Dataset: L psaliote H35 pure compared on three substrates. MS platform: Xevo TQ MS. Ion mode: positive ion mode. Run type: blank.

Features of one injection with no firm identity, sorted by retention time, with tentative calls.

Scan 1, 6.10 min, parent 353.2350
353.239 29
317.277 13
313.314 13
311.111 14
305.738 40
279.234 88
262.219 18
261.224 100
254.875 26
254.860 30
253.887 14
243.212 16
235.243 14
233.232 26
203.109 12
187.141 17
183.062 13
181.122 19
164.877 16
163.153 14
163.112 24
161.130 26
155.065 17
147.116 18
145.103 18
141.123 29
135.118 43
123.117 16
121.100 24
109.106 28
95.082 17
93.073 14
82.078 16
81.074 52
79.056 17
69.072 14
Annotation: Mass differences fit C2H2O3 to 279.234. Formula: undetermined. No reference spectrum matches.

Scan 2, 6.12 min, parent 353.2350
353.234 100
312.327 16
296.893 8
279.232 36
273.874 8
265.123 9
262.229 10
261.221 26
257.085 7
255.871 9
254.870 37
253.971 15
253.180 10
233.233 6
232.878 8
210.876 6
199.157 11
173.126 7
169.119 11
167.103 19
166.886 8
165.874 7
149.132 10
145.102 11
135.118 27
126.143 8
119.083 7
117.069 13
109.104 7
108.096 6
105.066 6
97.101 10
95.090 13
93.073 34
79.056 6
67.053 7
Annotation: Formula: undetermined. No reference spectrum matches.

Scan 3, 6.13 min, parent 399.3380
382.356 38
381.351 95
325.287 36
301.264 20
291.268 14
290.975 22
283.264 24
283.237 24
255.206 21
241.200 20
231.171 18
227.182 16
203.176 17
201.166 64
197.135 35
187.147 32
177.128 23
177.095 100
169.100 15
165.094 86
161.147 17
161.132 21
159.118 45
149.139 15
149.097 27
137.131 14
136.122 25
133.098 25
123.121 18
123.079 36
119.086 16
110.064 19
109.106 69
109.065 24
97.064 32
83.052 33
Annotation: Formula: undetermined. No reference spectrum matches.

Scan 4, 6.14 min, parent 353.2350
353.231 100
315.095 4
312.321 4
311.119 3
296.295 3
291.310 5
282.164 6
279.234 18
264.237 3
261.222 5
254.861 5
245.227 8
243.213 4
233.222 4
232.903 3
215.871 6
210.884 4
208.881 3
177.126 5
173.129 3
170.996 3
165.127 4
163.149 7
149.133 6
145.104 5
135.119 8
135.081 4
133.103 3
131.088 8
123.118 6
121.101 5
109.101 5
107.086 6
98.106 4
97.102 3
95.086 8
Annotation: Mass differences fit C2H2O3 to 279.234. Formula: undetermined. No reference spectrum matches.

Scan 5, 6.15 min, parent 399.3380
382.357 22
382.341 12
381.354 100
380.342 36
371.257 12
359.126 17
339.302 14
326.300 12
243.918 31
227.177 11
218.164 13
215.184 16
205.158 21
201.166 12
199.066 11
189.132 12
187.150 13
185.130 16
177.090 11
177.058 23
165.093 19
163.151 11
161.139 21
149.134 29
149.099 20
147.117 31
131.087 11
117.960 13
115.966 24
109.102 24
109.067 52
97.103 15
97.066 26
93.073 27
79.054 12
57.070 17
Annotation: Formula: undetermined. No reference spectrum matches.

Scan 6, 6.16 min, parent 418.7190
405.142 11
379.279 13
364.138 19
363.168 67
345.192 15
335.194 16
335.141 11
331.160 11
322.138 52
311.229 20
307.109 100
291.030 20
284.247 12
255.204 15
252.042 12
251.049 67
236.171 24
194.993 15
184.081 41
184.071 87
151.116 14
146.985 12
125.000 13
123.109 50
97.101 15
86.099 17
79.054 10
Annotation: Formula: undetermined. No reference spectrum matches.

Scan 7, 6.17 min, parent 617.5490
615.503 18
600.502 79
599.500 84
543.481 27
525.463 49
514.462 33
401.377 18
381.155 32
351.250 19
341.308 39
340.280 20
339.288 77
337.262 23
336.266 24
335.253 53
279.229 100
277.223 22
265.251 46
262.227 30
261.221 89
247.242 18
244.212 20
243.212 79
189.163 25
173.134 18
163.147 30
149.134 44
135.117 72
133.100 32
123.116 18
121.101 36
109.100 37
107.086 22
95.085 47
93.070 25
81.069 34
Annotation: Formula: undetermined. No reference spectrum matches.

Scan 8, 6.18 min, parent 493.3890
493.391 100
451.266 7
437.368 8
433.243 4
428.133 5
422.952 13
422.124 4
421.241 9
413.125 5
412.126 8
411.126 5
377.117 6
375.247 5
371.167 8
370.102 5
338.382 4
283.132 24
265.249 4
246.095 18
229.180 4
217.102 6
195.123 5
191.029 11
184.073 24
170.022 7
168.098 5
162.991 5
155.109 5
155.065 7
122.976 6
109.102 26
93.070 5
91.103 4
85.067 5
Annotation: Formula: undetermined. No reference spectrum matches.

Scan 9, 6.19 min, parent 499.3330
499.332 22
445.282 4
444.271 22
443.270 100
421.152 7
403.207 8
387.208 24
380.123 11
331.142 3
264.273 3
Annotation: Mass differences fit C4H8 to 443.270. Tentative formulas, best first: C33H43N2O2+ 0.13. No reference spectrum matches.

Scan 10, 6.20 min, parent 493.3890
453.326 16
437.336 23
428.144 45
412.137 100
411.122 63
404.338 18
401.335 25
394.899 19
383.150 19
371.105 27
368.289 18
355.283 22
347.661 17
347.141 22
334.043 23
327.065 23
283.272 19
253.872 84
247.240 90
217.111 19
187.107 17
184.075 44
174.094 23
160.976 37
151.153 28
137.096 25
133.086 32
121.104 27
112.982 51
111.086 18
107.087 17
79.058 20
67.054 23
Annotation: Formula: undetermined. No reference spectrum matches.

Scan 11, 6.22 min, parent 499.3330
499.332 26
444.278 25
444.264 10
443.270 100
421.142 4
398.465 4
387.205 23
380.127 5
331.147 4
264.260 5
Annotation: Mass differences fit C4H8 to 443.270. Tentative formulas, best first: C24H53O6P2+ 0.18. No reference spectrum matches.

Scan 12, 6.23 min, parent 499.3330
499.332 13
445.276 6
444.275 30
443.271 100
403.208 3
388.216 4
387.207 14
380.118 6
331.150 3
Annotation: Mass differences fit C4H8 to 443.271. Tentative formulas, best first: C33H43N2O2+ 0.24. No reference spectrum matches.

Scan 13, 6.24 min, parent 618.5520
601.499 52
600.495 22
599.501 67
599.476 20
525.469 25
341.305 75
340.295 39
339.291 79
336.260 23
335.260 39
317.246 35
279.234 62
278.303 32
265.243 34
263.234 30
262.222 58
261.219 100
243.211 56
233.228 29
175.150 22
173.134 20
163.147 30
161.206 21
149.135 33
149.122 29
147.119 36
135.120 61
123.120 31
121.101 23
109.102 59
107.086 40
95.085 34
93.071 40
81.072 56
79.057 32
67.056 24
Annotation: Formula: undetermined. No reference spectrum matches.

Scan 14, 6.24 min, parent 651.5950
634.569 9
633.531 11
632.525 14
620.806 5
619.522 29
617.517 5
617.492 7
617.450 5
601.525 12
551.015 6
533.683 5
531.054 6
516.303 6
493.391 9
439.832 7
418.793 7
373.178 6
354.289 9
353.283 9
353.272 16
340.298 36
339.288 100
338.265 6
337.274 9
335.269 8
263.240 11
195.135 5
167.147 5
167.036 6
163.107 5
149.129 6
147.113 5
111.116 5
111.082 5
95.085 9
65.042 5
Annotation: Tentative composition C41H79O5+.

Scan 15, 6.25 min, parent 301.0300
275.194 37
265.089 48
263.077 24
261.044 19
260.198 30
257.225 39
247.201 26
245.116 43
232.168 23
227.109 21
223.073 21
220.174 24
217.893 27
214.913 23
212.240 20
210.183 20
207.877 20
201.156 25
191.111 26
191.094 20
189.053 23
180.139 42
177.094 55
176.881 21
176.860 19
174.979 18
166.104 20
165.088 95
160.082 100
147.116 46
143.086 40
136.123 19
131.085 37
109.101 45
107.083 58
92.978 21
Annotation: Formula: undetermined. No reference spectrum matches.

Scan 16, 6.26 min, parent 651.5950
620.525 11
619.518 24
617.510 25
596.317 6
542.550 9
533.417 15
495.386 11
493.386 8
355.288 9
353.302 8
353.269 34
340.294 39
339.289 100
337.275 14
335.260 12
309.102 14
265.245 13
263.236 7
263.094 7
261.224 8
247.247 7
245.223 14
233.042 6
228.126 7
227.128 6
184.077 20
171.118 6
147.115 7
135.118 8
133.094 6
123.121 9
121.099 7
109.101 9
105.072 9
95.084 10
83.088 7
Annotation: Tentative composition C41H79O5+.
